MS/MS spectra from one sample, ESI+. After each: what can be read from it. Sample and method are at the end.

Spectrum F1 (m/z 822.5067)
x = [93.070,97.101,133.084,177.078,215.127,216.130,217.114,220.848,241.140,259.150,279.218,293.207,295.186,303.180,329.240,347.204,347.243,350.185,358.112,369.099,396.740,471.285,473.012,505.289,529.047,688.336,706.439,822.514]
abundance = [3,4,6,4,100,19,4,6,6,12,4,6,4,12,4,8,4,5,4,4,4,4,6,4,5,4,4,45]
ion = ["","","C6H13O3+","","C11H19O4+","","","","C13H21O4+","","","","","C15H27O6+","","C17H31O7+","C18H35O6+","","","","","","","","","","C35H64NO13+ (loss of C2H12O5)",""]
Call: Likely formula C37H72O18 ([M+NH4]+, ion C37H76NO18+). A better scan would help confirm this. Confidence 0.83. tR 4.1 min.
Possible structures for C37H72O18 [M+NH4]+ (probability): O=C(O)CCCCCCCC(=O)OCCOCCOCCOCCOCCOCCOCCOCCOCCOCCOCCOCCOCCOCCO (in silico) (14%); none of these (86%)

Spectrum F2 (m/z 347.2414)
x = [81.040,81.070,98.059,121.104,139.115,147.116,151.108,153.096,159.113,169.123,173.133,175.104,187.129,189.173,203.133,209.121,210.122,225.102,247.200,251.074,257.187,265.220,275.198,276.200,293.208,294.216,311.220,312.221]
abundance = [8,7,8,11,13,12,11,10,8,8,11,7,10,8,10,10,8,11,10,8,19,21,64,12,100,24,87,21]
ion = ["","C6H9+","","","","C11H15+","","","","","","","","","","","","","","","C18H25O+ (loss of H10O5)","","C18H27O2+ (loss of H8O4)","","C18H29O3+ (loss of 3 H2O)","","C18H31O4+ (loss of 2 H2O)",""]
Call: Likely formula C18H34O6 ([M+H]+, ion C18H35O6+). A better scan would help confirm this. Confidence 0.77. tR 4.1 min.
Possible structures for C18H34O6 [M+H]+ (probability): Phloionic acid, O=C(O)CCCCCCCC(O)C(O)CCCCCCCC(=O)O (31%); CCCCCC(O)C(O)C1OC1C(O)CCCCCCCC(=O)O (3%); none of these (66%)

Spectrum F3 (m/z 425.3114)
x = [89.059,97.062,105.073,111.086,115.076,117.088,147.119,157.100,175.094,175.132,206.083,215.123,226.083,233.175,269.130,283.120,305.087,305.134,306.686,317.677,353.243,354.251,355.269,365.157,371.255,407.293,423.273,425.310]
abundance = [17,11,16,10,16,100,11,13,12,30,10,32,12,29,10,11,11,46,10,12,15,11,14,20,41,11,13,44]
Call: Ion formula probably C21H45O8+. tR 4.1 min.

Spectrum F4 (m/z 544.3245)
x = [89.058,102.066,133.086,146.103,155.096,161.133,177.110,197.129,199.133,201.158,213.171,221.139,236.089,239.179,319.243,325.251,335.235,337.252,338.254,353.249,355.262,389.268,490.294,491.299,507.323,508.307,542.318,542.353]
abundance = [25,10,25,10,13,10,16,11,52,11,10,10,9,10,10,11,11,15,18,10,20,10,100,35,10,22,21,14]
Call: Precursor loses 3 H2O to 490.294. Low-mass fragments fit 89.058 C4H9O2+. Possible markers: 89.058 (polyethylene glycol unit). No confident formula. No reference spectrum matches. tR 4.1 min.

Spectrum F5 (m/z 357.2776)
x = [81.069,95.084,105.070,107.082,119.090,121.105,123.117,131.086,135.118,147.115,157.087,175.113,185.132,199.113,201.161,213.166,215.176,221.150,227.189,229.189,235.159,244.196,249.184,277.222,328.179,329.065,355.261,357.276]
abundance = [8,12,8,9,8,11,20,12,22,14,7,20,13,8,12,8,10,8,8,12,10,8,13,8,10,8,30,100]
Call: Ion formula probably C24H37O2+. tR 4.1 min.

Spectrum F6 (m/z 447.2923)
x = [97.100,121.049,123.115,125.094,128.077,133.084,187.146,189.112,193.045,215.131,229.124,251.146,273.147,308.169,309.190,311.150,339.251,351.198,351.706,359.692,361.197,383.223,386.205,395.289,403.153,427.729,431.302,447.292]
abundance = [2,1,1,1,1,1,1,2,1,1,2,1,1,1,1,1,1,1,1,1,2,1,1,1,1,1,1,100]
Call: Ion formula probably C21H44NaO8+. This ion alone may not settle the call. tR 4.1 min.

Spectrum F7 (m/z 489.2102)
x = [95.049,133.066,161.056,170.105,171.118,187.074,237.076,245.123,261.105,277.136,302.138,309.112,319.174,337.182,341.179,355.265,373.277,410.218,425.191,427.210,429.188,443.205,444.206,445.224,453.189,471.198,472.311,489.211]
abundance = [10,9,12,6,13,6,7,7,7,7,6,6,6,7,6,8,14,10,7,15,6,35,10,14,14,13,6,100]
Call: The ion is C26H33O9+. tR 4.2 min.

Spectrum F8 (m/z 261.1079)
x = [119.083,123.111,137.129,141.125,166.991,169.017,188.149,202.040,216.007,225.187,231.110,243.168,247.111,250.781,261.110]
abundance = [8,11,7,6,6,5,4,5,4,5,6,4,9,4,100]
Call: The ion is C13H18NaO4+. This ion alone may not settle the call. tR 4.2 min.

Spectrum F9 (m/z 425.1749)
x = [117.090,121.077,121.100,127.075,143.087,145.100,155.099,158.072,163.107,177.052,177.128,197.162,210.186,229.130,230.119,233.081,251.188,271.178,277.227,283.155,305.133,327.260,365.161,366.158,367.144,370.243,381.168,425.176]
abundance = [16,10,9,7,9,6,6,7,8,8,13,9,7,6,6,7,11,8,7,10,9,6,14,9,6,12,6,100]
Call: Ion formula probably C19H30NaO9+. This ion alone may not settle the call. tR 4.2 min.

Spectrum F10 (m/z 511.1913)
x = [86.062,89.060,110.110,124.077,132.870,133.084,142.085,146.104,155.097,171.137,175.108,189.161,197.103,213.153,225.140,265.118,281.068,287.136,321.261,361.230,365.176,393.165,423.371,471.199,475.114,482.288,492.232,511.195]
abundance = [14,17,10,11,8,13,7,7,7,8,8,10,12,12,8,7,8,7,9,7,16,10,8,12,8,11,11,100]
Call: Ion formula probably C26H32NaO9+. This ion alone may not settle the call. tR 4.2 min.

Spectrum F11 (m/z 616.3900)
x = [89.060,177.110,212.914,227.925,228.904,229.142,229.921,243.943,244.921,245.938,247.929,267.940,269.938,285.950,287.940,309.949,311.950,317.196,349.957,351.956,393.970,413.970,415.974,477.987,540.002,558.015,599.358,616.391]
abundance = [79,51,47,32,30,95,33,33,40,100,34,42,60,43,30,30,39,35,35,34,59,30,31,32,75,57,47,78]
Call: Ion formula probably C28H58NO13+. A better scan would help confirm this. Some main peaks are unassigned, so the spectrum may be mixed. tR 4.2 min.

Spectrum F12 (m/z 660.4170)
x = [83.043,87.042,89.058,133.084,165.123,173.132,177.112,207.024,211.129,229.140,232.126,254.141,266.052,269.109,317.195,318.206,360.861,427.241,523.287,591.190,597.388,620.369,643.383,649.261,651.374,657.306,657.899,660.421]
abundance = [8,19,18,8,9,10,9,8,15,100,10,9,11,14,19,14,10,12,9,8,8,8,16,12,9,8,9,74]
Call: Low-mass fragments fit 173.132 C13H17+, 89.058 C4H9O2+. Possible markers: 89.058 (polyethylene glycol unit). No confident formula. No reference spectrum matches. tR 4.2 min.

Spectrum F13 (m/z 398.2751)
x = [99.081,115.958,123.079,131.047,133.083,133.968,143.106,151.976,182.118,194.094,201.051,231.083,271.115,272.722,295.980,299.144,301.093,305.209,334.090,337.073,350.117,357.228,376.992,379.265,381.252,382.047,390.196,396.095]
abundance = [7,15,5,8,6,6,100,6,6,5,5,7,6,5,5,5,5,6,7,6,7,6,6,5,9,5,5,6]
ion = ["","","C8H11O+","C9H7O+","","","C8H15O2+","","C10H16NO2+","","","","","","","","","","","","","","","","","","",""]
Call: Ion formula probably C18H40NO8+. A better scan would help confirm this. Confidence 0.80. tR 4.2 min.

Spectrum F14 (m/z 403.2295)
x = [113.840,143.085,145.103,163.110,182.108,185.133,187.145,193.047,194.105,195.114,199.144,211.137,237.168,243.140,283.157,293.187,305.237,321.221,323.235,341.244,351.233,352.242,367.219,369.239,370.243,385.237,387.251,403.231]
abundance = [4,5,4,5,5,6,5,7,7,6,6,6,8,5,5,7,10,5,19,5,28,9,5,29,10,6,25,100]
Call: Ion formula probably C24H35O3S+. A better scan would help confirm this. tR 4.2 min.

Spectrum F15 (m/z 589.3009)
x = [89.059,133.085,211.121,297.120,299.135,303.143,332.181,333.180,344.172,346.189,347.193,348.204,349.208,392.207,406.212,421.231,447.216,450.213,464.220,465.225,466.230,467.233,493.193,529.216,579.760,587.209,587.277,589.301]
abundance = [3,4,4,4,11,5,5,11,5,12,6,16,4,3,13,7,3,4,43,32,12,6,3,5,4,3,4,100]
ion = ["","","C14H15N2+","C17H17N2O3+","","C15H19N4O3+","","C18H25N2O4+","C22H22N3O+","C22H24N3O+","","C22H26N3O+","","","","C22H33N2O6+ (loss of C11H8N2)","","","C31H30NO3+ (loss of C2H11N3O3)","C28H33O6+ (loss of C5H8N4)","","C30H31N2O3+ (loss of C3H10N2O3)","","","","","","precursor"]
Call: Likely formula C33H40N4O6 ([M+H]+, ion C33H41N4O6+). Class: Tetrapyrroles and derivatives. Confidence 0.71. tR 4.2 min.
Possible structures for C33H40N4O6 [M+H]+ (probability): CC=C1C(=CC2=NC(=Cc3[nH]c(CC4NC(=O)C(CC)=C4C)c(C)c3CCC(=O)O)C(CCC(=O)O)=C2C)NC(=O)C1C (in silico) (10%); none of these (90%)

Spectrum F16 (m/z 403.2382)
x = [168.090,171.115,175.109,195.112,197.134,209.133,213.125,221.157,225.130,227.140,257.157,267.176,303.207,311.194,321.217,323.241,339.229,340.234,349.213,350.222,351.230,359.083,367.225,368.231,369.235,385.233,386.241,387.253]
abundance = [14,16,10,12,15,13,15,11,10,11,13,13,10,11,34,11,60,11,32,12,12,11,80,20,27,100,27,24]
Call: No confident formula. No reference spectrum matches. tR 4.3 min.

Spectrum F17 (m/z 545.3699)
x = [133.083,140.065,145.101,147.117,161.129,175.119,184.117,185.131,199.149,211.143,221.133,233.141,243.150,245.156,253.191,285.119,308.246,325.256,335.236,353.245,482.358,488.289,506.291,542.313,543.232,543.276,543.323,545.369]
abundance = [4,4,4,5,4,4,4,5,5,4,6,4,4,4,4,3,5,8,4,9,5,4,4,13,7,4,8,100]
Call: Ion formula probably C29H53O9+. A better scan would help confirm this. tR 4.3 min.

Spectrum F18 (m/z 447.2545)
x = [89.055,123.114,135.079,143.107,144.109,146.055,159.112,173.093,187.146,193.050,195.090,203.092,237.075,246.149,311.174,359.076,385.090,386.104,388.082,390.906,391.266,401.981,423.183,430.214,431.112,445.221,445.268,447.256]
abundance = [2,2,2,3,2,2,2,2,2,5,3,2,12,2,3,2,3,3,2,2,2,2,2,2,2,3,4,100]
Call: Ion formula probably C20H40NaO9+. This ion alone may not settle the call. tR 4.3 min.

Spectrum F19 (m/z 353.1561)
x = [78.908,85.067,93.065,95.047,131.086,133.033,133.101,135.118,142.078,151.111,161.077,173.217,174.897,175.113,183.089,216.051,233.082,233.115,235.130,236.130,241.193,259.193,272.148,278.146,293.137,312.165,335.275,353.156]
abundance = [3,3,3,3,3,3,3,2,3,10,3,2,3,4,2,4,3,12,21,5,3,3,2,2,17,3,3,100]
ion = ["","","","","","","C10H13+","","","C10H15O+","","","","","","","","","","","","","","","","","","precursor"]
Call: Ion formula probably C16H26NaO7+. A better scan would help confirm this. Confidence 0.90. tR 4.3 min.

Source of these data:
Organism: Homo sapiens
Acquired on: maXis
Study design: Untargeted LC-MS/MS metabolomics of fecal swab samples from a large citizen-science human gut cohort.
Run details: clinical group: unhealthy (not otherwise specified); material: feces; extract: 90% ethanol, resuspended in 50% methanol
Dataset: AmericanGut3K dataset
